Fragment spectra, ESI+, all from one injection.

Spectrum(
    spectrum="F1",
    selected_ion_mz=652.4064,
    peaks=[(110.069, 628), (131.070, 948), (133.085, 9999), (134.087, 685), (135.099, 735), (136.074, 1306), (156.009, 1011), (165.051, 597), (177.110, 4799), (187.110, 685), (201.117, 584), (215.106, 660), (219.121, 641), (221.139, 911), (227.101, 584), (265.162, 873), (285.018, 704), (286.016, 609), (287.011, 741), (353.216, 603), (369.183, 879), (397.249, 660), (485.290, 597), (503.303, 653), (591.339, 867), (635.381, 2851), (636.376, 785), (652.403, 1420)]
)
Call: [M+NH4]+ of C28H58O15; best candidate, uncertain: HO-PEG14-OH, OCCOCCOCCOCCOCCOCCOCCOCCOCCOCCOCCOCCOCCOCCO. Likely class: Organooxygen compounds. RT 2.7 min.
Possible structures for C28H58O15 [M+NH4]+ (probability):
  HO-PEG14-OH, OCCOCCOCCOCCOCCOCCOCCOCCOCCOCCOCCOCCOCCOCCO: 0.55
  none of these: 0.45

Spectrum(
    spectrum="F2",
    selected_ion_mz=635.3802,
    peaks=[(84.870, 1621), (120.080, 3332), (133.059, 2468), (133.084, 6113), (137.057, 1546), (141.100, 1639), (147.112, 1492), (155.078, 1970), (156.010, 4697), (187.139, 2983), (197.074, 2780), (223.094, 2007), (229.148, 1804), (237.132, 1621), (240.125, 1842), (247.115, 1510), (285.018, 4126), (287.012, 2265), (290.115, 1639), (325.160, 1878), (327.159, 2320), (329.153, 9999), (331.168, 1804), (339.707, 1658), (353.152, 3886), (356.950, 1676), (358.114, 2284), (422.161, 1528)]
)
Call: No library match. Formula: undetermined. Fragments with one fitting formula: 147.112 C6H15N2O2+, 120.080 C8H10N+. Commonly read as 120.080 (phenylalanine immonium), though other structures fit. RT 2.7 min.

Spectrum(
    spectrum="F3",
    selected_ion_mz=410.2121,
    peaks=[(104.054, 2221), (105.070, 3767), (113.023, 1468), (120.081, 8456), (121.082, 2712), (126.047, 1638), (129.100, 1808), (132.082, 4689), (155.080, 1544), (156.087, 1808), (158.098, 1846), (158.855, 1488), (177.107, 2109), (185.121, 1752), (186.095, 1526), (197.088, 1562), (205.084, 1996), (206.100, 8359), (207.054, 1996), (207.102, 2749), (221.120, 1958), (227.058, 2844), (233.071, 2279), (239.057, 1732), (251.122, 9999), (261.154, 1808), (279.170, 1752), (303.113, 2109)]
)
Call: Best ion formula, uncertain: C20H32N3O4S+. A better scan would help confirm this. RT 2.9 min.

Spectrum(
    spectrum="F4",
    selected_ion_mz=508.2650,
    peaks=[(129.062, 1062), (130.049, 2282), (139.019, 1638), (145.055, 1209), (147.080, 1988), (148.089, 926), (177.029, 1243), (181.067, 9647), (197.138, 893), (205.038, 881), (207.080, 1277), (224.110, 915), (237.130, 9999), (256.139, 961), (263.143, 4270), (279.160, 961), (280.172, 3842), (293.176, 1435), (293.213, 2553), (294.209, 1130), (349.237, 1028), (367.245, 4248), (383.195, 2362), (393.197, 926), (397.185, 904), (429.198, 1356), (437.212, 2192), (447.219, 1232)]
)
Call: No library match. Formula: undetermined. Losses from the precursor: C2H8NO4P to 367.245. Fragments with one fitting formula: 130.049 C5H8NO3+. RT 3.8 min.

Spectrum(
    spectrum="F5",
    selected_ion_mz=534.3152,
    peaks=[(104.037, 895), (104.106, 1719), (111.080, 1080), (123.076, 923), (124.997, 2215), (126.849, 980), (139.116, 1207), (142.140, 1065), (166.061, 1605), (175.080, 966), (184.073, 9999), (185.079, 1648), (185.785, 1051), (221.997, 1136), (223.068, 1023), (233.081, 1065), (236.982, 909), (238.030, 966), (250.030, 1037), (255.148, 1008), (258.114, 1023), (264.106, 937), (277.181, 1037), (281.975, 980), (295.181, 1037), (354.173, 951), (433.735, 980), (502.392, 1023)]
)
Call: The ion is C26H49NO8P+. A better scan would help confirm this. RT 4.4 min.

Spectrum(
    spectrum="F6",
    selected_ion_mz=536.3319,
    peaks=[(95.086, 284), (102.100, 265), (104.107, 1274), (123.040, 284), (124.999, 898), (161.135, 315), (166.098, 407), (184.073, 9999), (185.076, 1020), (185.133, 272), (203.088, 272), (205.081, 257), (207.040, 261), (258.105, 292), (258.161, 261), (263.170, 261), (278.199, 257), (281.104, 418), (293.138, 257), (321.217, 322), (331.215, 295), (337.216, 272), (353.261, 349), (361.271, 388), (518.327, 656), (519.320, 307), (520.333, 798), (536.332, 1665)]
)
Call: Likely the lipid PC 18:1 (C26H50NO8P, [M+H]+). RT 4.6 min.

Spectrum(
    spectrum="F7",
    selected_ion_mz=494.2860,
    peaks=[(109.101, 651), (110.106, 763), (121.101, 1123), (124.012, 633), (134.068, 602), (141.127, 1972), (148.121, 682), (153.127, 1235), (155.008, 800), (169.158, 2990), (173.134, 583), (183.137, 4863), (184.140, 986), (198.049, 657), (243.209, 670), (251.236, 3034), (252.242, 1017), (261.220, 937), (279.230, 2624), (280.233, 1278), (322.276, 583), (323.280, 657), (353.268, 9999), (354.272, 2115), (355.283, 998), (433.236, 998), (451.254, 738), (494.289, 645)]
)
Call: Best ion formula, uncertain: C23H45NO8P+. RT 4.6 min.

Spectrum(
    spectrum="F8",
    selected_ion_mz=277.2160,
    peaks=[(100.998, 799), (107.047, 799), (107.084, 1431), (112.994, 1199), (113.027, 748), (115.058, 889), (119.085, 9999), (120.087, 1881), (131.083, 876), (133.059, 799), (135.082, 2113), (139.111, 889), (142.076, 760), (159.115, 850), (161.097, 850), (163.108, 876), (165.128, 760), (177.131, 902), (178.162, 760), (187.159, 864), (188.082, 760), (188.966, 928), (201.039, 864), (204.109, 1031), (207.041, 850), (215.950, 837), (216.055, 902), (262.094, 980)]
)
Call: Best ion formula, uncertain: C18H29O2+. RT 4.6 min.

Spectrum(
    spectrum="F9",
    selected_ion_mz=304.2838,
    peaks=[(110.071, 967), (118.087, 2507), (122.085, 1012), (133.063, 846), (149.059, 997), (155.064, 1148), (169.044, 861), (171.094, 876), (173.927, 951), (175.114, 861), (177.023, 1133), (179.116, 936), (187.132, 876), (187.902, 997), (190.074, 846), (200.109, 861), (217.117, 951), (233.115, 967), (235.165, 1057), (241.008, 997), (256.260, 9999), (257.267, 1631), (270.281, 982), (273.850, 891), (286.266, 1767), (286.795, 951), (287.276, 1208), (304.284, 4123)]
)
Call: Best ion formula, uncertain: C17H38NO3+. Some main peaks are unassigned, so the spectrum may be mixed. RT 4.8 min.

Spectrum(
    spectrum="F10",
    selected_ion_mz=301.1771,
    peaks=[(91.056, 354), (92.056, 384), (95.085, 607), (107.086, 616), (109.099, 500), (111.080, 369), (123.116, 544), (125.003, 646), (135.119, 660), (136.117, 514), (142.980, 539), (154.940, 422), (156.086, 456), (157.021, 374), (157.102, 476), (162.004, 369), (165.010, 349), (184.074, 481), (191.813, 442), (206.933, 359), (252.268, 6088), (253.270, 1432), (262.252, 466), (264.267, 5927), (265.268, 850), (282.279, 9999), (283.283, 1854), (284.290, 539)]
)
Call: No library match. Formula: undetermined. Fragments with one fitting formula: 123.116 C9H15+, 95.085 C7H11+. RT 5.6 min.

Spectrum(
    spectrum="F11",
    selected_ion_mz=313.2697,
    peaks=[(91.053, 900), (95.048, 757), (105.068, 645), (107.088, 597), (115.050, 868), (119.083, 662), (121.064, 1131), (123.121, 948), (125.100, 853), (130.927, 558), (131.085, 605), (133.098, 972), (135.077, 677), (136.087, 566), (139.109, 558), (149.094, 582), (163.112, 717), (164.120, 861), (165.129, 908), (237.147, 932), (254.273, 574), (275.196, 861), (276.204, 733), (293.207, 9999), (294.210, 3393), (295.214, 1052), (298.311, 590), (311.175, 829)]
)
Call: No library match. Formula: undetermined. RT 5.7 min.

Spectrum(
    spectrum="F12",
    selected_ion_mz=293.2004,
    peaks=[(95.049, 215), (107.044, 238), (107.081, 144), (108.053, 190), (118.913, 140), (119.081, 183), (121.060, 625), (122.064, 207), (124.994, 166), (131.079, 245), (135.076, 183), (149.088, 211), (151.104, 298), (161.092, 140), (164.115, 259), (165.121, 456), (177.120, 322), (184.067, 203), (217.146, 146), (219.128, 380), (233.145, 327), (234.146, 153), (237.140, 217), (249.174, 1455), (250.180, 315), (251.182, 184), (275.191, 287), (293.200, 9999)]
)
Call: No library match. Formula: undetermined. Fragments with one fitting formula: 119.081 C4H11N2O2+, 107.081 C3H11N2O2+. RT 5.7 min.

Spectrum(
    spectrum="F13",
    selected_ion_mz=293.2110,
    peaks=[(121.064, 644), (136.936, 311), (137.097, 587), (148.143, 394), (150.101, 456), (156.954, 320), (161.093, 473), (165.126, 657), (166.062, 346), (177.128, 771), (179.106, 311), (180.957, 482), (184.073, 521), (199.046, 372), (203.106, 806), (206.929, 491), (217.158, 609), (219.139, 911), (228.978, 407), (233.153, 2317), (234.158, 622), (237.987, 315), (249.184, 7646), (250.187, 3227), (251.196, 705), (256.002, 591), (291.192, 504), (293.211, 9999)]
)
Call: Best ion formula, uncertain: C18H29O3+. RT 5.8 min.

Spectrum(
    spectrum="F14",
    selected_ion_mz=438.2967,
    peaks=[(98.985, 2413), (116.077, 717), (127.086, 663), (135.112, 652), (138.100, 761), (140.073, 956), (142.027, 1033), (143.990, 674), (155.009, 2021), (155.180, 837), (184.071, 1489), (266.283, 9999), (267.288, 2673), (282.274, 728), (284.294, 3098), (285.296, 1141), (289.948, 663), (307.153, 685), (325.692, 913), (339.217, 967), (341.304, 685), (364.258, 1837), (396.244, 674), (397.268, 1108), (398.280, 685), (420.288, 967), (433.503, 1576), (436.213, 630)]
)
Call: A weak lead: LPE O-16:1, C21H44NO6P, [M+H]+. RT 6.0 min.

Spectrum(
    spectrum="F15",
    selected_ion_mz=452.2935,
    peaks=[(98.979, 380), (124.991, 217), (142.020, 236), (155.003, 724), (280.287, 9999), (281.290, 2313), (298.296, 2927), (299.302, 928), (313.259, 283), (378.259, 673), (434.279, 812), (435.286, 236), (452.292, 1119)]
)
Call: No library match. Candidate ion formulas, none certain: C24H42N3O3S+ 0.14. RT 6.5 min.

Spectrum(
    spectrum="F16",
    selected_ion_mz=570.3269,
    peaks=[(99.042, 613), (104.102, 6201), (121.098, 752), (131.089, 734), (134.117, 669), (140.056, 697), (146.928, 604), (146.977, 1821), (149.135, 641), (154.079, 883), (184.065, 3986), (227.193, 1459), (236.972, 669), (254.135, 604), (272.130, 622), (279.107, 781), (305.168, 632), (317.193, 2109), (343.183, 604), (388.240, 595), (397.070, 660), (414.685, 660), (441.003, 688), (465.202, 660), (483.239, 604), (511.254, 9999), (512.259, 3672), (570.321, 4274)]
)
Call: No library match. Formula: undetermined. Losses from the precursor: C3H9N to 511.254. Fragments with one fitting formula: 134.117 C6H16NO2+. RT 6.5 min.

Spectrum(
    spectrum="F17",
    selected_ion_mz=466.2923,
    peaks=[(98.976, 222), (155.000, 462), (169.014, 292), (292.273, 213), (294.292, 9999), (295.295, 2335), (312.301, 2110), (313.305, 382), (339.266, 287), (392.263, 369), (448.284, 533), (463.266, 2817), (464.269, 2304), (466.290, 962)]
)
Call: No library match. Candidate ion formulas, none certain: C22H45NO7P+ 0.67. RT 6.9 min.

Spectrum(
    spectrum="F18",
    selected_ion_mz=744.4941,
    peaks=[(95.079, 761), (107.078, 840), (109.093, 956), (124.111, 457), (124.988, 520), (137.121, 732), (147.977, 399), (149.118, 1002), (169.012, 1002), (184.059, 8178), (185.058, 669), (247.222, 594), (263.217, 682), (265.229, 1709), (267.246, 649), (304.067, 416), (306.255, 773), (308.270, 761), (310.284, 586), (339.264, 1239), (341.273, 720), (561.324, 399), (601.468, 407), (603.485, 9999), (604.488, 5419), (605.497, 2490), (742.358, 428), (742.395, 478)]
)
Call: Best ion formula, uncertain: C43H71NO7P+. RT 7.0 min.

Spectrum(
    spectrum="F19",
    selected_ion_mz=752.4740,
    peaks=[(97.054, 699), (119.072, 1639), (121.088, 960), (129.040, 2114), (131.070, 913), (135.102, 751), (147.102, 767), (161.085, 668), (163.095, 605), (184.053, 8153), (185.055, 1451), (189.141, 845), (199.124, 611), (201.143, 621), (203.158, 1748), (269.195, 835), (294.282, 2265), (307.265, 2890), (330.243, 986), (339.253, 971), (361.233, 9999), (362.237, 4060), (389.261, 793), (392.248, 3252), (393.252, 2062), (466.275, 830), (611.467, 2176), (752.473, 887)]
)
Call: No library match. Formula: undetermined. Fragments with one fitting formula: 131.070 C6H11O3+. RT 7.1 min.

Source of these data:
Species: Homo sapiens
Acquired on: maXis
Preparation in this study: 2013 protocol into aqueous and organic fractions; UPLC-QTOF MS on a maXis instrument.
Method: organic extract, maXis
Material: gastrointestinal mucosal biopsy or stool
Data set: Human dataset
Tags: Human, Gastrointestinal tract
Repository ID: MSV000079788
